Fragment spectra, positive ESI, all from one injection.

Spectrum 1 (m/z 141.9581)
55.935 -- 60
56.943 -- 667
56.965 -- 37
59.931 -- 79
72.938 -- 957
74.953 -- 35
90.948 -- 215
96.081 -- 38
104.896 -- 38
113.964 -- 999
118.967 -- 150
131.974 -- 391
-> Reads as inorganic or metal-containing ion. Confidence 0.80. Retention 315 s.

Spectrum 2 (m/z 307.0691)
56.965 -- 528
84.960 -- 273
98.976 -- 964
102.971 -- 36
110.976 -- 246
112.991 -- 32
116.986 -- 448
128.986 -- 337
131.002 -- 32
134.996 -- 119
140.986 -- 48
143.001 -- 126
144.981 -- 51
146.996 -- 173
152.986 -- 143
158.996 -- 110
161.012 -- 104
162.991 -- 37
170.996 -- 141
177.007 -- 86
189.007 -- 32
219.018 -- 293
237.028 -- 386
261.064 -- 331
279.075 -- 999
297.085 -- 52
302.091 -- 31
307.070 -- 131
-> Probably not a sample metabolite as such: calcium adduct ion, CaC10H19O8+. Confidence 0.93. Retention 318 s.

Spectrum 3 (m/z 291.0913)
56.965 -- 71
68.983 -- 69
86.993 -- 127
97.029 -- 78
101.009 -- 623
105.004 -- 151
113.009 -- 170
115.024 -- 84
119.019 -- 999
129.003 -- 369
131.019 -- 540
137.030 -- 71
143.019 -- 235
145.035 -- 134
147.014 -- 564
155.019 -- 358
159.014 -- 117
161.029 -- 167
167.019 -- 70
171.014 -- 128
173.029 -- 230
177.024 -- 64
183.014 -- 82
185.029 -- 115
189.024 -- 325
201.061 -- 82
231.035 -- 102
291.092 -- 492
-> Losses from the precursor: C6H10O4 to 145.035. Small ions: 97.029 C5H5O2+. Retention 315 s.

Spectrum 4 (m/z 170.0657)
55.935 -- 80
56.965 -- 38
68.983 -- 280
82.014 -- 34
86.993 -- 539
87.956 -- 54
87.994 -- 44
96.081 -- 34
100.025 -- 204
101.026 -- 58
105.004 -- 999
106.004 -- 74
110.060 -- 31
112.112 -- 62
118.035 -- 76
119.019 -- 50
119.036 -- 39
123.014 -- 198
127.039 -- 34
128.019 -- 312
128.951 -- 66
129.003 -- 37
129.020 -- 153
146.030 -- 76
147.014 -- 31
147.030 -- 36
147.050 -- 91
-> Probably not a sample metabolite as such: magnesium adduct ion, MgC6H12NO3+. Confidence 0.86. Retention 316 s.

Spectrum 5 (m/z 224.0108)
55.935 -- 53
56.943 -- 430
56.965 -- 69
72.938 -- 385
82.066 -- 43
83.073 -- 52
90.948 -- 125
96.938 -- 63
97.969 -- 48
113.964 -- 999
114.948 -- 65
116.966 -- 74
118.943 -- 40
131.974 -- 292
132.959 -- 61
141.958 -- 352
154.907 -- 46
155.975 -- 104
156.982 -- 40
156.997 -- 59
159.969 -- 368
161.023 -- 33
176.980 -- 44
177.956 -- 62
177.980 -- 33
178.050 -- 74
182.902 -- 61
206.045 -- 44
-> Reads as inorganic or metal-containing ion. Confidence 0.80. Retention 316 s.

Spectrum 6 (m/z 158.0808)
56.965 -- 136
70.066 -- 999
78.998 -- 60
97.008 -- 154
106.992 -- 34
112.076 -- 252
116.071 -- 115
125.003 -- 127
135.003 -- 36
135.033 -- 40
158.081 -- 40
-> [M+H]+ of C7H11NO3, probably N-acetylproline, CC(=O)N1CCCC1C(=O)O. Confidence 0.80. Retention 316 s.
Chance of each structure for C7H11NO3 [M+H]+: N-acetylproline, CC(=O)N1CCCC1C(=O)O 0.80 | 2-acetamidopent-4-enoic acid, C=CCC(NC(C)=O)C(=O)O 0.03 | none of these 0.17
Peak formulas, by exact mass: 158.081 precursor | 116.071 C5H10NO2+ (C2H2O lost) | 112.076 C6H10NO+ (CH2O2 lost) | 70.066 C4H8N+ pyrrolinium (proline/pyrrolidine immonium)

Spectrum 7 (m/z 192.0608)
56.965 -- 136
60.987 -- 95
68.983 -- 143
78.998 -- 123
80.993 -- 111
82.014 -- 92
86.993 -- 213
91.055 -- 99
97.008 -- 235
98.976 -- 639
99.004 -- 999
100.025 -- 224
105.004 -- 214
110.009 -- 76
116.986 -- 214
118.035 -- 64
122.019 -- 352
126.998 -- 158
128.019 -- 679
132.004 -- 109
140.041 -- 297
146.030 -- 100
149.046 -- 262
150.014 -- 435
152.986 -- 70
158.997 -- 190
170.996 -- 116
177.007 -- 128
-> Losses from the precursor: C3H6 to 150.014. Small ions: 91.055 C7H7+. Retention 312 s.

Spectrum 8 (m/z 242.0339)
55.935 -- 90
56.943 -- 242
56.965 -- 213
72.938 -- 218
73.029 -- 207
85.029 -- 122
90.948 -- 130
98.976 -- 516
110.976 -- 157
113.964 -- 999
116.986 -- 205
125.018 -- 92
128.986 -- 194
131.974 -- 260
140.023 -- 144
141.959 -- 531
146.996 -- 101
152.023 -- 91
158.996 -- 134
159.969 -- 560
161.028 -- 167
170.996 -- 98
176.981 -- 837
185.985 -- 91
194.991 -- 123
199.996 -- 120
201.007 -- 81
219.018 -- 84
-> Reads as inorganic or metal-containing ion. Confidence 0.80. Retention 317 s.

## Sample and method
Species: Arabidopsis thaliana
Acquired on: Q Exactive
Study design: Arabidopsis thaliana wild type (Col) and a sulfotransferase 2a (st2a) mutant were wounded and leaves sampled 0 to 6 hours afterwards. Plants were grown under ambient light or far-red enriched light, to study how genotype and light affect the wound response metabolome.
Genotype: sulfotransferase 2a mutant
Time: 6 h after wounding
Treatment: wounding
Setting: far-red enriched light
Material: leaves
Method: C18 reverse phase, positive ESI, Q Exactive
Extract: methanol-water (1:1)
Project: Athaliana WT mutant 0-6h positive mode
